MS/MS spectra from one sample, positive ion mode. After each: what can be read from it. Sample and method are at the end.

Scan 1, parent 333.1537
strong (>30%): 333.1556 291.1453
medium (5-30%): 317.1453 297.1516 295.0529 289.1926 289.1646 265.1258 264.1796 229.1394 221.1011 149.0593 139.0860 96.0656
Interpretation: Neutral losses: CO2 to 289.1646. No formula scored well. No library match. Retention time: 86 s.

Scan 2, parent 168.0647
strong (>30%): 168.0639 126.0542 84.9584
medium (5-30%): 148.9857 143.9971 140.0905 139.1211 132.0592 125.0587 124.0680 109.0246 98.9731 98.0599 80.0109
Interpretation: Neutral losses: C2H2O to 126.0542. Ion formula C8H10NO3+; adduct and structure open. A better scan would help confirm this. Retention time: 107 s.

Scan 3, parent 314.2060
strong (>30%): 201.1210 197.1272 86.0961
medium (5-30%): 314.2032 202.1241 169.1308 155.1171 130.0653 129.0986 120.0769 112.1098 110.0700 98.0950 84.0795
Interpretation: Ion formula C15H28N3O4+; adduct and structure open. A better scan would help confirm this. Retention time: 145 s.

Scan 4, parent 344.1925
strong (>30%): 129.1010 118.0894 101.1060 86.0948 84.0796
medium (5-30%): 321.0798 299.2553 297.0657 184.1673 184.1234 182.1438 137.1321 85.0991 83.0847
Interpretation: Low-mass fragments fit 137.1321 C10H17+, 101.1060 C5H13N2+, 84.0796 C5H10N+. Possible markers: 84.0796 (lysine or pipecolate immonium). No formula scored well. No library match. Retention time: 209 s.

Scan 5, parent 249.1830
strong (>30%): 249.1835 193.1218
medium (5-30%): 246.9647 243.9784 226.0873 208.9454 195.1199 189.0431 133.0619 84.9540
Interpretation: Ion formula C16H25O2+; adduct and structure open. A better scan would help confirm this. Retention time: 280 s.

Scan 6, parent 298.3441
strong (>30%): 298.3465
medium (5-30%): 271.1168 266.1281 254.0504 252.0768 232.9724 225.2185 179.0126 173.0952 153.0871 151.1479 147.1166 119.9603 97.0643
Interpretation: Best ion formula, uncertain: C20H44N+. A better scan would help confirm this. Retention time: 331 s.

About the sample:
Species named by the depositors: Homo sapiens
MS platform: maXis
Medium: reinforced clostridial medium
Strain: Propionibacterium acnes HL050PA2
Method: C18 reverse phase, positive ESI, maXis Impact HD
Material: culture supernatant
Setting: anaerobic
Extract: SPE, 100% methanol elution
Study: HMP cultures full set
Tags: bacteria, cultures, gut
